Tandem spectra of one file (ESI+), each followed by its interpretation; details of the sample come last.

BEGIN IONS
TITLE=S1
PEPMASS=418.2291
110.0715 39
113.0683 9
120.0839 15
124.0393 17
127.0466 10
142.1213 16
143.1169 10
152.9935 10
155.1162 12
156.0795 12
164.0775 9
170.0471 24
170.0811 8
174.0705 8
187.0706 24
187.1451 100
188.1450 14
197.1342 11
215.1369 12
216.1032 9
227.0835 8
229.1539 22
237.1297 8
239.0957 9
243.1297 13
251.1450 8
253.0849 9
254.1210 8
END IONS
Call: Small ions: 170.0811 C8H12NO3+, 124.0393 C6H6NO2+. Retention 0.7 min.

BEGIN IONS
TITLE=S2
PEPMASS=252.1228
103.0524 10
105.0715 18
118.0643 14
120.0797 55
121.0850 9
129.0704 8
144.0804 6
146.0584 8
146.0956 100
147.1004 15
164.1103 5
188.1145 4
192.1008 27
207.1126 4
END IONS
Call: Likely formula C13H17NO4 ([M+H]+, ion C13H18NO4+). A better scan would help confirm this. Confidence 0.83. Retention 0.7 min.
Annotated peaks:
118.0643 C8H8N+
120.0797 C8H10N+
129.0704 C10H9+
144.0804 C10H10N+
146.0956 C10H12N+
192.1008 C11H14NO2+ (C2H4O2 lost)

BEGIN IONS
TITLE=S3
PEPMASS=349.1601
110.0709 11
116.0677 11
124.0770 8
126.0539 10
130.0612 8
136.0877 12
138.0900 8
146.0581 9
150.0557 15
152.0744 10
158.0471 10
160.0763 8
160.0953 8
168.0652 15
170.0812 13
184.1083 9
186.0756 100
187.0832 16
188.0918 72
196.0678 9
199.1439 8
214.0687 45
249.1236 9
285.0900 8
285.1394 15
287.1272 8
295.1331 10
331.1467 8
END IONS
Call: Tentative composition C14H25N2O8+. Likely class: Carboxylic acids and derivatives. Confidence 0.56. Retention 0.9 min.
Annotated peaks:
126.0539 C6H8NO2+
136.0877 C9H12O+•
150.0557 C8H8NO2+
160.0763 C10H10NO+
168.0652 C8H10NO3+
170.0812 C8H12NO3+
186.0756 C8H12NO4+
188.0918 C8H14NO4+
199.1439 C10H19N2O2+
249.1236 C13H17N2O3+

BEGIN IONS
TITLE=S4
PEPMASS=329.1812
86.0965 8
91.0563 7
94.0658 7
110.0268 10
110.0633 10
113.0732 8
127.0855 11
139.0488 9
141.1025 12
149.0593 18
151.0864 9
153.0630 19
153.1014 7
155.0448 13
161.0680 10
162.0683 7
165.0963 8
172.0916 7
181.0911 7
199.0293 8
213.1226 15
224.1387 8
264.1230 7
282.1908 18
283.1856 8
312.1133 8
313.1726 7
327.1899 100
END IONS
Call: Small ions: 155.0448 C6H7N2O3+, 151.0864 C8H11N2O+, 141.1025 C7H13N2O+, 86.0965 C5H12N+. Retention 1.1 min.

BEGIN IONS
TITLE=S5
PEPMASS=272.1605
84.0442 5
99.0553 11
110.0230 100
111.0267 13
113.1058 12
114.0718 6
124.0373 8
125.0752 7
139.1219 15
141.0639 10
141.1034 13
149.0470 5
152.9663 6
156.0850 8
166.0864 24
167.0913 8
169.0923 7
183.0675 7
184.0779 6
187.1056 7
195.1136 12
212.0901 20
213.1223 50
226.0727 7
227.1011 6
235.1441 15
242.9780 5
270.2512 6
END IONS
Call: Tentative composition C12H22N3O4+. Confidence 0.52. Retention 1.2 min.
Annotated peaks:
84.0442 C4H6NO+
99.0553 C4H7N2O+
110.0230 C5H4NO2+
139.1219 C8H15N2+
166.0864 C9H12NO2+
195.1136 C10H15N2O2+ (C2H7NO2 lost)
213.1223 C10H17N2O3+ (C2H5NO lost)

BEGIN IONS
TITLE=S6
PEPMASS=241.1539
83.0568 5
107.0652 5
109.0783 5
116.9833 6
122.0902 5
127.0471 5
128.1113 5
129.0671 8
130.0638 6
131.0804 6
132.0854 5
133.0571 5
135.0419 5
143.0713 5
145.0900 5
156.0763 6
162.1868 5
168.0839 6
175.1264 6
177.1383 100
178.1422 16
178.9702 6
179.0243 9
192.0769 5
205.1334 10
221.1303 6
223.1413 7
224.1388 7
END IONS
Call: Precursor loses CH2O2 + H2O to 177.1383. Candidate ion formulas, none certain: C12H21N2O3+, score 0.24. Retention 1.8 min.

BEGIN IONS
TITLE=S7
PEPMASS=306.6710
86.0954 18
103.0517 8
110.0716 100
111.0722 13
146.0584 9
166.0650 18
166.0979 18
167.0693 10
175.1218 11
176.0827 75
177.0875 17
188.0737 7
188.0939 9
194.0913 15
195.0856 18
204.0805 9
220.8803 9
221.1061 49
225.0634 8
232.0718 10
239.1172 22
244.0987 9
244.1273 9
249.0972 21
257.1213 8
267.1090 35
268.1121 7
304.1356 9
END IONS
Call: No annotation. Retention 1.9 min.

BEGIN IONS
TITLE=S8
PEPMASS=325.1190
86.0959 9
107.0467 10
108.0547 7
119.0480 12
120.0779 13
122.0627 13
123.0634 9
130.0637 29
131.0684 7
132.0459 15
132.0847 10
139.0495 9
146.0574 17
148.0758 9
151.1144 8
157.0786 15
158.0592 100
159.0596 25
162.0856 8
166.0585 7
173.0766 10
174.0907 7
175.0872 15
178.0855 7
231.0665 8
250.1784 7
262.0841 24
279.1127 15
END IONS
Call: Precursor loses CH2O2 to 279.1127. Small ions: 139.0495 C6H7N2O2+, 86.0959 C5H12N+. Retention 2.0 min.

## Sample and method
Source: Mus musculus
MS platform: impact
This injection: method: C18 RP-UHPLC, Bruker Maxis Impact, positive ESI; extract: methanol-water (1:1); health: healthy; material: caecum tissue
Project: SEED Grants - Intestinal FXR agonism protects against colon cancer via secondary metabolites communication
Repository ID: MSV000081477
